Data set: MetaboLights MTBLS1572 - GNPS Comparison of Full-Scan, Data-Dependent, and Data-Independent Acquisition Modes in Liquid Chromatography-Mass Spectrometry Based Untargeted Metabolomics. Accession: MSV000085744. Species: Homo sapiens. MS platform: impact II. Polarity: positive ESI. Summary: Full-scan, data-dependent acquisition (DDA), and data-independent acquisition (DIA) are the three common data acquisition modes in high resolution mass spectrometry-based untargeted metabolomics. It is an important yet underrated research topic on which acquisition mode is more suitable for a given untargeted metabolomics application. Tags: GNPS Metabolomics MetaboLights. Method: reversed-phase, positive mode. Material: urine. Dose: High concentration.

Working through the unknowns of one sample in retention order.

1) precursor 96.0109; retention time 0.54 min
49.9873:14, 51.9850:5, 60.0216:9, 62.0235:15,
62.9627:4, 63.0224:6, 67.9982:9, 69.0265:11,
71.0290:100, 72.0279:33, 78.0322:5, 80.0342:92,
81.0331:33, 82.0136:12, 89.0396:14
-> Neutral losses: H2S to 62.0235.

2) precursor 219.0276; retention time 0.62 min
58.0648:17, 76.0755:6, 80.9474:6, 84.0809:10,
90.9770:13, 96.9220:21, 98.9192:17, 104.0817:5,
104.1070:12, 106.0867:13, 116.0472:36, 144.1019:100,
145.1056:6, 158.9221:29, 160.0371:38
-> Low-mass fragments fit 58.0648 C3H8N+.

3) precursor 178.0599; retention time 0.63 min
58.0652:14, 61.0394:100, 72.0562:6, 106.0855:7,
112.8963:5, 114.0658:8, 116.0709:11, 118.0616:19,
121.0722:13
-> Likely histidine, NC(Cc1c[nH]cn1)C(=O)O (C6H9N3O2, [M+Na]+). Another ion of the same compound would help confirm this.
Annotated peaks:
- 58.0652 C3H8N+
- 114.0658 C4H8N3O+ (C2HNaO lost)

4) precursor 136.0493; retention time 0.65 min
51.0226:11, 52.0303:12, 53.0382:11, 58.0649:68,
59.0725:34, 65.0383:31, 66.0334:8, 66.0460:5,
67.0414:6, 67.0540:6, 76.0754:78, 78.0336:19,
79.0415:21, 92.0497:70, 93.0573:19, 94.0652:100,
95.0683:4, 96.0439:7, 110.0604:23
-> Composition C4H7N3NaO+; not identified further. Another ion of the same compound would help confirm this. Some main peaks are unassigned, so the spectrum may be mixed.

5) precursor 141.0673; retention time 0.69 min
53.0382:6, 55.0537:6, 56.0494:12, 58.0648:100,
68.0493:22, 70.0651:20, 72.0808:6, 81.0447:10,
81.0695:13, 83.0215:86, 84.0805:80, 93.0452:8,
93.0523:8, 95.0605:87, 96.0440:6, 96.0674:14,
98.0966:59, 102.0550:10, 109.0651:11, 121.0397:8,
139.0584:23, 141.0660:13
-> Likely formula C6H8N2O2 ([M+H]+, ion C6H9N2O2+).

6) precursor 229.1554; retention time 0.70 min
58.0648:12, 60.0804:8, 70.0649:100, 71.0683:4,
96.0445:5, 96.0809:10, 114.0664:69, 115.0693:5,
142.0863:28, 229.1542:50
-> Composition C11H21N2O3+; not identified further. Class: Carboxylic acids and derivatives. A better scan would help confirm this.
Chance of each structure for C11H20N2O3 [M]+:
- Tmap, CC(C(=O)N1CCCC1C(=O)[O-])[N+](C)(C)C, p=0.30
- not listed, p=0.70
Annotated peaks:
- 58.0648 C3H8N+
- 60.0804 C3H10N+
- 70.0649 C4H8N+
- 96.0445 C5H6NO+
- 96.0809 C6H10N+
- 142.0863 C7H12NO2+ (C4H9NO lost)
- 229.1542 C11H21N2O3+ precursor

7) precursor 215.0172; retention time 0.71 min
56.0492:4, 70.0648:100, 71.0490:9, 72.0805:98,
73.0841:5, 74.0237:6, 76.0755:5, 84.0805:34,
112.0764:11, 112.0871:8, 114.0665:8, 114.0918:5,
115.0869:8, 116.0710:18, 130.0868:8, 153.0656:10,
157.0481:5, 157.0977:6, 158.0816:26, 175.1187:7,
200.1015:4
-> No confident match or formula.

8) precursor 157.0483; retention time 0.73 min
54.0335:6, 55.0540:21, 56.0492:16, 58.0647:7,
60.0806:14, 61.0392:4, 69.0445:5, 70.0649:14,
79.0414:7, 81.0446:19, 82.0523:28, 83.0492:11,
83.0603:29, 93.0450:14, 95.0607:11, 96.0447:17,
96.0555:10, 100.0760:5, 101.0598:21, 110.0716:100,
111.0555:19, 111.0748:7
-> Low-mass fragments fit 111.0555 C5H7N2O+, 55.0540 C4H7+, 54.0335 C3H4N+.
